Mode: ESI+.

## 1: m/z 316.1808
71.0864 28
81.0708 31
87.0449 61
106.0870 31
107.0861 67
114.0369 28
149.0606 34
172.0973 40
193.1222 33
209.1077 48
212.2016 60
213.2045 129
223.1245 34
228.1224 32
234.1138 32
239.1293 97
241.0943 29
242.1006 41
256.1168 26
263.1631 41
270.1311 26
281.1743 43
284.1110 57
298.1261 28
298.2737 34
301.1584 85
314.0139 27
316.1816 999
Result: Fragment formulas: 223.1245 C15H15N2+, 209.1077 C14H13N2+, 107.0861 C8H11+, 81.0708 C6H9+, 71.0864 C5H11+. Ion formula probably C21H22N3+. Retention time: 2.6 min.

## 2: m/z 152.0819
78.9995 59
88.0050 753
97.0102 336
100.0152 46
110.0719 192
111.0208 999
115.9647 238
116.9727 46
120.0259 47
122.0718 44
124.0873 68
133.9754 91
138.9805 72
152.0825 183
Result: Ion formula probably C7H10N3O+. This spectrum alone may not be enough to confirm it. Some main peaks are unassigned, so the spectrum may be mixed. Retention time: 3.7 min.

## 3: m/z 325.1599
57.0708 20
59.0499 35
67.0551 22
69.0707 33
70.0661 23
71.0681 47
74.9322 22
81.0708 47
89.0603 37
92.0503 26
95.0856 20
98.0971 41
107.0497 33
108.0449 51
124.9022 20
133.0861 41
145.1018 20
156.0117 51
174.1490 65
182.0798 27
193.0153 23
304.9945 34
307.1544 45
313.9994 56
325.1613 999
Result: [M+Na]+ of C11H22N6O4; best candidate, uncertain: COCN(COC)c1nc(N)nc(N(COC)COC)n1. Another ion of the same compound would help confirm this. Retention time: 2.4 min.

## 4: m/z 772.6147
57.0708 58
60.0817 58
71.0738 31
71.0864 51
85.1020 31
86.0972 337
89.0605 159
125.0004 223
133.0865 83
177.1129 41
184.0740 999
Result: Small ions: 133.0865 C6H13O3+, 89.0605 C4H9O2+, 86.0972 C5H12N+, 71.0864 C5H11+, 60.0817 C3H10N+, 57.0708 C4H9+. Often a marker: 89.0605 (polyethylene glycol unit); isomers are possible. Retention time: 3.5 min.

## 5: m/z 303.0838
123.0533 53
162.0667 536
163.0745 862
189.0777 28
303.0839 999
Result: Ranked ion formulas (unconfirmed): C14H16NaO6+ 0.32. Losses from the precursor: C2H8NO4P to 162.0667. Retention time: 2.2 min.

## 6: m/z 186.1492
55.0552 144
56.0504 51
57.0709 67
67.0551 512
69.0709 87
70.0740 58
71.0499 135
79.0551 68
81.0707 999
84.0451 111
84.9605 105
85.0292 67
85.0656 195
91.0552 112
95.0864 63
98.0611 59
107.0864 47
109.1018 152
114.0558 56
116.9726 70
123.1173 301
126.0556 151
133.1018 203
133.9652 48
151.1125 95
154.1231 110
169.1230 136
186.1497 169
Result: C10H20NO2+; most likely C10H19NO2 as [M+H]+. No structure assigned. Retention time: 2.5 min.
Ranked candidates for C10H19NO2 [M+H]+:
  Atagabalin, CC1CC(CN)(CC(=O)O)CC1C, p=14%
  9-oxodecanamide, CC(=O)CCCCCCCC(N)=O, p=10%
  10-aminodec-4-enoic acid, NCCCCCC=CCCC(=O)O, p=5%
  other, p=71%

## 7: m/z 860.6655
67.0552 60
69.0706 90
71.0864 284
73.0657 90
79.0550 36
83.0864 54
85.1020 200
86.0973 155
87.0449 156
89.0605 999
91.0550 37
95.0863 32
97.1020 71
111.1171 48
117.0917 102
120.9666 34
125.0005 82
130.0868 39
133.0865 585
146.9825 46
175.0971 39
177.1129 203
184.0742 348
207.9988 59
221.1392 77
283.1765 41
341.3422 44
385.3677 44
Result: Small ions: 133.0865 C6H13O3+, 117.0917 C6H13O2+, 89.0605 C4H9O2+, 87.0449 C4H7O2+, 86.0973 C5H12N+, 85.1020 C6H13+, 73.0657 C4H9O+, 71.0864 C5H11+. Often a marker: 133.0865 (polyethylene glycol unit), 89.0605 (polyethylene glycol unit); isomers are possible. Retention time: 3.5 min.

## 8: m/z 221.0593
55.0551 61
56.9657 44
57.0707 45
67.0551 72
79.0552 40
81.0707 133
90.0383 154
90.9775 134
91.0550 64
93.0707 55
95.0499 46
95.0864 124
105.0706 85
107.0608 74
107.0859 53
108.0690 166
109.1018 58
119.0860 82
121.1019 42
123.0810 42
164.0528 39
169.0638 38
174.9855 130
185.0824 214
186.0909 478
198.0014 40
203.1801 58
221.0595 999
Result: Ion formula probably C10H10ClN4+. This spectrum alone may not be enough to confirm it. Retention time: 2.1 min.
Ranked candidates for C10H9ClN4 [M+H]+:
  4-N-(6-chloropyridazin-3-yl)benzene-1,4-diamine, Nc1ccc(Nc2ccc(Cl)nn2)cc1, p=5%
  Nc1ccc(Nc2nccc(Cl)n2)cc1 (in silico), p=4%
  4-N-(5-chloropyrimidin-2-yl)benzene-1,4-diamine, Nc1ccc(Nc2ncc(Cl)cn2)cc1, p=4%
  other, p=87%

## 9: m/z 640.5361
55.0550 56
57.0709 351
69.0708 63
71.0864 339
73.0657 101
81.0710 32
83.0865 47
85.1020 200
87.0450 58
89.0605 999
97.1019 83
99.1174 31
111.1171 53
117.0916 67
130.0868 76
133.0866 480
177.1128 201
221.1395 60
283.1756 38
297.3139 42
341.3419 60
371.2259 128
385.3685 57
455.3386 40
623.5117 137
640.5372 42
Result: [M+NH4]+ of C34H70O9; a weak lead is CCCCCCCCCCCCCCCCCCOCCOCCOCCOCCOCCOCCOCCOCCO or something close to it. Class: Organooxygen compounds. Retention time: 3.5 min.
Ranked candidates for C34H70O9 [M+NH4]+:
  CCCCCCCCCCCCCCCCCCOCCOCCOCCOCCOCCOCCOCCOCCO, p=60%
  other, p=40%

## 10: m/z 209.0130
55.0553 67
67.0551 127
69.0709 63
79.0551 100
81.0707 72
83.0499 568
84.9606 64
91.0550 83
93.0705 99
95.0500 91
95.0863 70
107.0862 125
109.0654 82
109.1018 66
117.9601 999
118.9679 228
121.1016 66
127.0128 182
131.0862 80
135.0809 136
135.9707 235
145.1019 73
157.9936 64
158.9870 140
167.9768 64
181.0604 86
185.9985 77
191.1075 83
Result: Small ions: 83.0499 C5H7O+, 69.0709 C5H9+, 67.0551 C5H7+, 55.0553 C4H7+. Retention time: 2.6 min.

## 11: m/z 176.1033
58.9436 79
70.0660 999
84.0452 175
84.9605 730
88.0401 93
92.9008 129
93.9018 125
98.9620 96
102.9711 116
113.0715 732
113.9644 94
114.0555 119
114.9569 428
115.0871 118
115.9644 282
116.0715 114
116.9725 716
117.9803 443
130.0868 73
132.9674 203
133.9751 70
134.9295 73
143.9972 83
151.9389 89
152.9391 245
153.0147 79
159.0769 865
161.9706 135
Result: Fragment formulas: 159.0769 C6H11N2O3+, 113.0715 C5H9N2O+, 84.0452 C4H6NO+, 70.0660 C4H8N+. [M+H]+ of C6H13N3O3; best candidate, uncertain: Citrulline, NC(=O)NCCCC(N)C(=O)O. Some main peaks are unassigned, so the spectrum may be mixed. Retention time: 0.4 min.

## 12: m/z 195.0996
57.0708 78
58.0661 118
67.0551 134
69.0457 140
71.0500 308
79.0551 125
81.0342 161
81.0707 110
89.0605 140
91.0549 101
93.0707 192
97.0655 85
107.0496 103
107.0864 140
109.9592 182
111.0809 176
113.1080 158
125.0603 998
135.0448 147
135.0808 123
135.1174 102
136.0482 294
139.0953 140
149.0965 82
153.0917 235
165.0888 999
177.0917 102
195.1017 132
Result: Ion formula probably C9H16NaO3+. Another ion of the same compound would help confirm this. Retention time: 2.4 min.

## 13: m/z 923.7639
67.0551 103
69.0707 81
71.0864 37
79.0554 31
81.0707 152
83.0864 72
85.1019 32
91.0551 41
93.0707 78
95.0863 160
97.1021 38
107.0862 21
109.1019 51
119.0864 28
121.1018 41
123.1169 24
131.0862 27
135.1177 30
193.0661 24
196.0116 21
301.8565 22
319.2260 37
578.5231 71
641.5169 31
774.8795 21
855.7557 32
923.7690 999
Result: Ion formula probably C57H104NaO7+. Retention time: 5.2 min.

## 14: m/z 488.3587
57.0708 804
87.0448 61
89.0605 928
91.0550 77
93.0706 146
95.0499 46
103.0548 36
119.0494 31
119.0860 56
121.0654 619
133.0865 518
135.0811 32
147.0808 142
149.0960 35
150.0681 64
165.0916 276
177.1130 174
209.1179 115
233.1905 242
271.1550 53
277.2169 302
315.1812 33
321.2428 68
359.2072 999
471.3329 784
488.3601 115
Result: Likely CC(C)(C)CC(C)(C)c1ccc(OCCOCCOCCOCCOCCOCCO)cc1 (C26H46O7, [M+NH4]+). Class: Benzene and substituted derivatives. Retention time: 3.0 min.
Ranked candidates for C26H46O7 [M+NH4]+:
  CC(C)(C)CC(C)(C)c1ccc(OCCOCCOCCOCCOCCOCCO)cc1, p=78%
  other, p=22%

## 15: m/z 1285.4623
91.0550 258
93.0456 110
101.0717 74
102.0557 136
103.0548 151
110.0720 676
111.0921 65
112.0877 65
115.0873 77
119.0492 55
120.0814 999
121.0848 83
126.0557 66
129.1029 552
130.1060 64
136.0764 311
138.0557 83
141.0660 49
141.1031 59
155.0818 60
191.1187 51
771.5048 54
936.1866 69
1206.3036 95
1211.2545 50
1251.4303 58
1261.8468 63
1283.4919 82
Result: Small ions: 136.0764 C8H10NO+, 129.1029 C6H13N2O+, 120.0814 C8H10N+, 110.0720 C5H8N3+, 103.0548 C8H7+, 102.0557 C4H8NO2+, 93.0456 C5H5N2+, 91.0550 C7H7+. Often a marker: 136.0764 (tyrosine immonium), 120.0814 (phenylalanine immonium), 110.0720 (histidine immonium); isomers are possible. Retention time: 6.0 min.

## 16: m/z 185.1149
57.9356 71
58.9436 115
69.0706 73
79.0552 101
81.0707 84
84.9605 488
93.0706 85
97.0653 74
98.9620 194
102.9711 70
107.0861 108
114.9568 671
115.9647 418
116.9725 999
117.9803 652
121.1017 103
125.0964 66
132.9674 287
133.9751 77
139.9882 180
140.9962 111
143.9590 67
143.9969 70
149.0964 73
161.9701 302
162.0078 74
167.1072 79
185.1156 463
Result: Likely inorganic or metal-containing ion. A better scan would help confirm this. Retention time: 2.4 min.

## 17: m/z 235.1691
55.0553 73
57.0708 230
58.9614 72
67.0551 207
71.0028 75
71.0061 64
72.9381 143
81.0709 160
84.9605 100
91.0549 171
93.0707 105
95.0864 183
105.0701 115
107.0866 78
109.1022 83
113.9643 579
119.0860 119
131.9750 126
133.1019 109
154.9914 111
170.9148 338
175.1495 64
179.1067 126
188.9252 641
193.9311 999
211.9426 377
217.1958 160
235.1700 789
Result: C15H23O2+; most likely C15H22O2 as [M+H]+. No structure assigned. Some main peaks are unassigned, so the spectrum may be mixed. Retention time: 6.1 min.

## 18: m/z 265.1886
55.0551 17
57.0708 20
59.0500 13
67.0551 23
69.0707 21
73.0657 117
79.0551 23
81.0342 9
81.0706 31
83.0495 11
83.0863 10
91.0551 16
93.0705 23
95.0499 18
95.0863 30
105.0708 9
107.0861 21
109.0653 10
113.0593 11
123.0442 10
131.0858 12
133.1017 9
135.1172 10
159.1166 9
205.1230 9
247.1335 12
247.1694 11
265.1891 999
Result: Ion formula probably C13H26N2NaO2+. Another ion of the same compound would help confirm this. Retention time: 2.5 min.

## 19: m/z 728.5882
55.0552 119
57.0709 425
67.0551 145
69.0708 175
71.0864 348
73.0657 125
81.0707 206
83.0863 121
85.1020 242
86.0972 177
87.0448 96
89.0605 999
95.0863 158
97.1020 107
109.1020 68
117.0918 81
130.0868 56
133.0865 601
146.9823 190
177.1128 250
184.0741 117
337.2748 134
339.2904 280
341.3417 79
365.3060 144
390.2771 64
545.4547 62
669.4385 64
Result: Main product ions: 339.2904 C21H39O3+, 85.1020 C6H13+, 71.0864 C5H11+, 57.0709 C4H9+. C38H82NO11+; most likely C38H78O11 as [M+NH4]+. No structure assigned. Retention time: 3.5 min.
Ranked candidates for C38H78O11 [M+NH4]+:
  CCCCCCCCCCCCCCCCCCOCCOCCOCCOCCOCCOCCOCCOCCOCCOCCO, p=33%
  other, p=67%

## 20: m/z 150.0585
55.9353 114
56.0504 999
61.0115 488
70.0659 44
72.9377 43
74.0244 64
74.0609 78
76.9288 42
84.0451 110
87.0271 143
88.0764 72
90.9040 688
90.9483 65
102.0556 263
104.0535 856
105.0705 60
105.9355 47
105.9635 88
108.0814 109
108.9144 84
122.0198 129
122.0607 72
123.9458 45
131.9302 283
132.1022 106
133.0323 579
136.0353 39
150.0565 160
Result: Likely Methionine, CSCCC(N)C(=O)O (C5H11NO2S, [M+H]+). Class: Carboxylic acids and derivatives. Retention time: 0.4 min.
Ranked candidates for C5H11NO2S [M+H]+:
  Methionine, CSCCC(N)C(=O)O, p=83%
  other, p=17%

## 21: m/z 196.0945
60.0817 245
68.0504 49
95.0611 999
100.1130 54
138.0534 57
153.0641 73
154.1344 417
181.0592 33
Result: Small ions: 100.1130 C6H14N+, 60.0817 C3H10N+. Retention time: 0.3 min.

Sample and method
Species: Mus musculus
Acquired on: Q Exactive Plus
Method: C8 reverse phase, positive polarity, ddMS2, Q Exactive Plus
Material: lung tissue
Health: influenza
Latitude and longitude as deposited: 35.19 N, 97.44 W
Extract: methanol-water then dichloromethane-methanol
Treatment: influenza A virus infection
Title: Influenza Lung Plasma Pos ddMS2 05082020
